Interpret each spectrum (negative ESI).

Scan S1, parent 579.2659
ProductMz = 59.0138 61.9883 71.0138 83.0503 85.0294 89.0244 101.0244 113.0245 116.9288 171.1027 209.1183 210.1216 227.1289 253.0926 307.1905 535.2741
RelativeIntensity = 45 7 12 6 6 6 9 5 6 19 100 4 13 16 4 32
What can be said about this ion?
C26H43O14-; most likely C26H44O14 as [M-H]-. No structure assigned. Estimated probability 0.84. Collision energy 27.5.

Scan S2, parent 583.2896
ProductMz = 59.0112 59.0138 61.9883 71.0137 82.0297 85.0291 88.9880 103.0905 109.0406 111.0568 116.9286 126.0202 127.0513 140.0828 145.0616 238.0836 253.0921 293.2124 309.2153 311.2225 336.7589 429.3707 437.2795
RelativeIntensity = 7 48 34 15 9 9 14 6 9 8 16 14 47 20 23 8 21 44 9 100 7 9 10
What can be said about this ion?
Small ions: 140.0828 C6H10N3O-, 127.0513 C5H7N2O2-, 59.0138 C2H3O2-. No confident formula. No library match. Collision energy 27.5.

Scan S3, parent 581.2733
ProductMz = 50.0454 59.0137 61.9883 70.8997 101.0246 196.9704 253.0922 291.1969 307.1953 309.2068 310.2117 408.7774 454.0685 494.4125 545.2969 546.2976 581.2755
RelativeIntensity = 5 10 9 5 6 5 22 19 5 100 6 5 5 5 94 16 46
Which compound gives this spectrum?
Neutral losses: HCl to 545.2969. C27H46ClO11-; most likely C27H46O11 as [M+Cl]-. No structure assigned. Collision energy 27.5.

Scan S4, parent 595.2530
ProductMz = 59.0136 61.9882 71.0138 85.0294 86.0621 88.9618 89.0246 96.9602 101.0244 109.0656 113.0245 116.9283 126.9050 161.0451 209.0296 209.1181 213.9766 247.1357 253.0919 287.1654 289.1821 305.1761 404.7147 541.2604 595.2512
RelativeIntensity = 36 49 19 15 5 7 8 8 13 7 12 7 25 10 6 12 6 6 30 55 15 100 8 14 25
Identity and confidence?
Small ions: 85.0294 C4H5O2-, 71.0138 C3H3O2-, 59.0136 C2H3O2-. No confident formula. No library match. Collision energy 27.5.

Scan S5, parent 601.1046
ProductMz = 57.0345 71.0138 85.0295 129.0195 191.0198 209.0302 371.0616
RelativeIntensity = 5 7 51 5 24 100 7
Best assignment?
Small ions: 129.0195 C5H5O4-, 85.0295 C4H5O2-, 71.0138 C3H3O2-. No confident formula. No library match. Collision energy 27.5.

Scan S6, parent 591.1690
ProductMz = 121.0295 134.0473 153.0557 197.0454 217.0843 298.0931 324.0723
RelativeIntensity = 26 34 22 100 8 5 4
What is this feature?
Small ions: 153.0557 C8H9O3-, 134.0473 C5H4N5-. Commonly read as 134.0473 (deprotonated adenine), though other structures fit. No confident formula. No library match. Collision energy 27.5.

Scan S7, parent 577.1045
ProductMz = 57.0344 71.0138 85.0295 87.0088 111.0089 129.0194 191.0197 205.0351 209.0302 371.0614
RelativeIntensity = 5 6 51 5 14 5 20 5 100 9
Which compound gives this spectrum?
Small ions: 111.0089 C5H3O3-, 85.0295 C4H5O2-, 71.0138 C3H3O2-. No confident formula. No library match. Collision energy 27.5.

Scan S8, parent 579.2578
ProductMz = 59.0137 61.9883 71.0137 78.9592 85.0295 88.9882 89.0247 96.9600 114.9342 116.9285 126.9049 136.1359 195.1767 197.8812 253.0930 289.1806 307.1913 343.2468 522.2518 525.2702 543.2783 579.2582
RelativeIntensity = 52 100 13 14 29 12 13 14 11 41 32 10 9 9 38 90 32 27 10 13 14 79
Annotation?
Small ions: 89.0247 C3H5O3-, 85.0295 C4H5O2-, 59.0137 C2H3O2-. No confident formula. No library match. Collision energy 27.5.

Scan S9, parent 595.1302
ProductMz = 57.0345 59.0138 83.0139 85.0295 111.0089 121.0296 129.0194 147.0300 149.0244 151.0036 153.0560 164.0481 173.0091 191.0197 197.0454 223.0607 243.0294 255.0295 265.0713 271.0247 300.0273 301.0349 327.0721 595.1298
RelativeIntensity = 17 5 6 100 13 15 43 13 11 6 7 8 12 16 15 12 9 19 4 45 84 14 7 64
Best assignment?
Neutral losses: C12H20O10 to 271.0247. [M-H]- of C26H28O16; a weak lead is O=c1c(OC2OC(CO)C(O)C2OC2OC(CO)C(O)C(O)C2O)c(-c2ccc(O)c(O)c2)oc2cc(O)cc(O)c12 or something close to it. Estimated probability 0.50. Collision energy 27.5.

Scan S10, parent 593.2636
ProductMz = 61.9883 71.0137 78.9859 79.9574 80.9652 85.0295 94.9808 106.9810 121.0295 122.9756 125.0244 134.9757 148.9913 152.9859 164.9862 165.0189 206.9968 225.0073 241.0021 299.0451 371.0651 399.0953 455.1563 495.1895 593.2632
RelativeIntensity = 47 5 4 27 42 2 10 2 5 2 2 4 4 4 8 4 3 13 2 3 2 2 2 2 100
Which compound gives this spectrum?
Ion formula C27H45O12S-; adduct and structure open. Estimated probability 0.97. Collision energy 27.5.

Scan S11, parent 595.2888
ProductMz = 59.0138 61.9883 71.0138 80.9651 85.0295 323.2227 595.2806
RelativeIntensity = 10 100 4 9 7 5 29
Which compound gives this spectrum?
Small ions: 85.0295 C4H5O2-, 59.0138 C2H3O2-. No confident formula. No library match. Collision energy 27.5.

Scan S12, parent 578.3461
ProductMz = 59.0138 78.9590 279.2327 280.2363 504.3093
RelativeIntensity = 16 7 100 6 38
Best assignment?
A weak lead: LPC 18:2, C26H50NO7P, [M+CH3COO]-. Estimated probability 0.50. Collision energy 27.5.

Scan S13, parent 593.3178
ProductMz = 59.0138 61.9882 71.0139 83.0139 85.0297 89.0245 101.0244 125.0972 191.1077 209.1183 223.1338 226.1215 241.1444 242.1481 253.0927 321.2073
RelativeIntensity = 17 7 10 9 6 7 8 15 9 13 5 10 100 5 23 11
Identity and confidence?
C28H49O13-; most likely C27H48O11 as [M+HCOO]-. No structure assigned. Estimated probability 0.81. Collision energy 27.5.

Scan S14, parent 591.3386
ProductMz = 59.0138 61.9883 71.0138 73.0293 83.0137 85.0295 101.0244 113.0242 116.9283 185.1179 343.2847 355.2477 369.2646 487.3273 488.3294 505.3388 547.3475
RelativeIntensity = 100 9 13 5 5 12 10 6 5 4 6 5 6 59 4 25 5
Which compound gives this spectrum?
Neutral losses: C3H2O3 to 505.3388. C29H51O12-; most likely C29H52O12 as [M-H]-. No structure assigned. Estimated probability 0.88. Collision energy 27.5.

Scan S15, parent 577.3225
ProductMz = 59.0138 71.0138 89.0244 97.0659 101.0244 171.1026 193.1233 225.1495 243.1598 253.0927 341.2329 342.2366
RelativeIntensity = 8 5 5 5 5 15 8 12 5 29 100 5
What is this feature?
Ion formula C28H49O12-; adduct and structure open. Collision energy 27.5.

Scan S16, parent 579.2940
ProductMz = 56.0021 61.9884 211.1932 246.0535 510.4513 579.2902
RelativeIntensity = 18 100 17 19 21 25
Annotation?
No confident formula. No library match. Collision energy 27.5.

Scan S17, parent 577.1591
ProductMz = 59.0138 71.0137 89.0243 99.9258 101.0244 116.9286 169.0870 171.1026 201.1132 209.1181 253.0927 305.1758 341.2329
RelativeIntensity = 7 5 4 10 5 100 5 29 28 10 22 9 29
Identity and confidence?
Small ions: 171.1026 C9H15O3-, 59.0138 C2H3O2-. No confident formula. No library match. Collision energy 27.5.

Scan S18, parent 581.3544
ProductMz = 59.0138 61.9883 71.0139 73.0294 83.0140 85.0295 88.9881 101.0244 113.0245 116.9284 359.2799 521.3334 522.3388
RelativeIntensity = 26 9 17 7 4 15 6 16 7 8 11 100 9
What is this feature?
Neutral losses: C2H4O2 to 521.3334. Best ion formula, uncertain: C28H53O12-. Estimated probability 0.89. Collision energy 27.5.

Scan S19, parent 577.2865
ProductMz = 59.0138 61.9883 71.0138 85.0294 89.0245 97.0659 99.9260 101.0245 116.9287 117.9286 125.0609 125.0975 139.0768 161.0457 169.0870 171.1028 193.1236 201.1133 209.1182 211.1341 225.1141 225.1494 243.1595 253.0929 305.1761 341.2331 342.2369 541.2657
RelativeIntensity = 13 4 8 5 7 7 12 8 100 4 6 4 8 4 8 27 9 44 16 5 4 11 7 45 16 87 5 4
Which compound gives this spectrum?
C27H45O13-; most likely C27H46O13 as [M-H]-. No structure assigned. Estimated probability 0.95. Collision energy 27.5.

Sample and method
Organism listed for the study: Begonia cucullata
Instrument: Q Exactive
Data set: Reference metabolome of Begonia cucullata, several tissues, redundant spectra removed
